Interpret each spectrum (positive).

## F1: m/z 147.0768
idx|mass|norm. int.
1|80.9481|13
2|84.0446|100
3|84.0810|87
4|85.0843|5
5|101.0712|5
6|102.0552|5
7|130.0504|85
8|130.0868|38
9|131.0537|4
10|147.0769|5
[M+H]+ of C5H10N2O3, probably Glutamine, NC(=O)CCC(N)C(=O)O. Class: Carboxylic acids and derivatives. Estimated probability 0.89. Observed at 0.3 min.
Fragment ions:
m/z 84.0446 C4H6NO+ loss of CH5NO2
m/z 101.0712 C4H9N2O+ loss of CH2O2
m/z 102.0552 C4H8NO2+ loss of CH3NO
m/z 130.0504 C5H8NO3+ loss of NH3
m/z 147.0769 C5H11N2O3+ precursor
Candidates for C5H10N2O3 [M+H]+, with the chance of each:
Glutamine, NC(=O)CCC(N)C(=O)O: 0.89
not listed: 0.11

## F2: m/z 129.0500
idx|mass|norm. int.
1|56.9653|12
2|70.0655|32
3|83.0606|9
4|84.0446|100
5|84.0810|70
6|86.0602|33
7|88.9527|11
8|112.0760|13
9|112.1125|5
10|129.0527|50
By mass alone: 83.0606 C4H7N2+, 70.0655 C4H8N+. Possible markers: 70.0655 (proline immonium). Observed at 0.3 min.

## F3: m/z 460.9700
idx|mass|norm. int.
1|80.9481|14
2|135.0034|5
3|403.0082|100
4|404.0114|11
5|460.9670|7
Likely inorganic or metal-containing ion. Estimated probability 0.80. Observed at 0.3 min.

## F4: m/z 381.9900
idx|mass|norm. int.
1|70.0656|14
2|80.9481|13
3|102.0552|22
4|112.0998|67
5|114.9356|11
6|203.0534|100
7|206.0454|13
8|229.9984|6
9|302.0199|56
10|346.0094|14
By mass alone: 102.0552 C4H8NO2+, 70.0656 C4H8N+. Observed at 0.7 min.

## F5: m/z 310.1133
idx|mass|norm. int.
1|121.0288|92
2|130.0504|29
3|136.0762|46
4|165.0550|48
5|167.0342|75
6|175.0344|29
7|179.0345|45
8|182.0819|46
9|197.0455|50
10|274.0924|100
Likely N-acetylneuraminate, CC(=O)NC1C(O)CC(O)(C(=O)O)OC1C(O)C(O)CO or a close isomer (C11H19NO9, [M+H]+). Class: Organooxygen compounds. Estimated probability 0.81. Observed at 0.7 min.
Fragment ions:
m/z 121.0288 C7H5O2+ loss of C4H15NO7
m/z 130.0504 C5H8NO3+ loss of C6H12O6
m/z 136.0762 C8H10NO+ loss of C3H10O8
m/z 165.0550 C9H9O3+ loss of C2H11NO6
m/z 167.0342 C8H7O4+ loss of C3H13NO5
m/z 179.0345 C9H7O4+ loss of C2H13NO5
m/z 182.0819 C9H12NO3+ loss of C2H8O6
m/z 197.0455 C9H9O5+ loss of C2H11NO4
m/z 274.0924 C11H16NO7+ loss of 2 H2O
Candidates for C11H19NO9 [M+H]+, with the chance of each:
N-acetylneuraminate, CC(=O)NC1C(O)CC(O)(C(=O)O)OC1C(O)C(O)CO: 0.35
Aceneuramic acid, CC(=O)NC(C(O)CC(=O)C(=O)O)C(O)C(O)C(O)CO: 0.06
CC(=O)NC1C(O)CC(O)(C(=O)O)OC(CO)C(O)C1O: 0.05
not listed: 0.54

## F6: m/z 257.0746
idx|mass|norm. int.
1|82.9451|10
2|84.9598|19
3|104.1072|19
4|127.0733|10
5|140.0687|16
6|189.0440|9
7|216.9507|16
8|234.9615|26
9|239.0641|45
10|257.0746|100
Ion formula probably C8H14N2NaO6+. Another ion of the same compound would help confirm this. Estimated probability 0.83. Observed at 0.7 min.
Fragment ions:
m/z 104.1072 C5H14NO+ loss of C3NNaO5
m/z 127.0733 C5H12NaO2+ loss of C3H2N2O4
m/z 140.0687 C5H11NNaO2+ loss of C3H3NO4
m/z 239.0641 C8H12N2NaO5+ loss of H2O
m/z 257.0746 C8H14N2NaO6+ precursor

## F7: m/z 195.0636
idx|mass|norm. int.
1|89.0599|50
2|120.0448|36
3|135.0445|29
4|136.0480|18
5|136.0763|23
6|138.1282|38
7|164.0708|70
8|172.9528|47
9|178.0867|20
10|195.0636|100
Ion formula probably C8H12NaO4+. This spectrum alone may not be enough to confirm it. Much of the strong signal is not assigned to this ion. Observed at 0.8 min.

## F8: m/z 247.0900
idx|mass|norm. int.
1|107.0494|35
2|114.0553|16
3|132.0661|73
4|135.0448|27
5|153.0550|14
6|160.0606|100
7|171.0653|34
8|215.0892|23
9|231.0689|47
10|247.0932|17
Likely formula C9H14N2O6 ([M+H]+, ion C9H15N2O6+). Class: Carboxylic acids and derivatives. Estimated probability 0.75. Observed at 0.8 min.
Fragment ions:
m/z 107.0494 C7H7O+ loss of C2H8N2O5
m/z 114.0553 C5H8NO2+ loss of C4H7NO4
m/z 132.0661 C5H10NO3+ loss of C4H5NO3
m/z 135.0448 C8H7O2+ loss of CH8N2O4
m/z 153.0550 C8H9O3+ loss of CH6N2O3
m/z 160.0606 C6H10NO4+ loss of C3H5NO2
m/z 171.0653 C8H11O4+ loss of CH4N2O2
m/z 247.0932 C9H15N2O6+ precursor

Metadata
Source: Mus musculus
MS platform: Q Exactive
Material: blood plasma
Time: 10 weeks
Title: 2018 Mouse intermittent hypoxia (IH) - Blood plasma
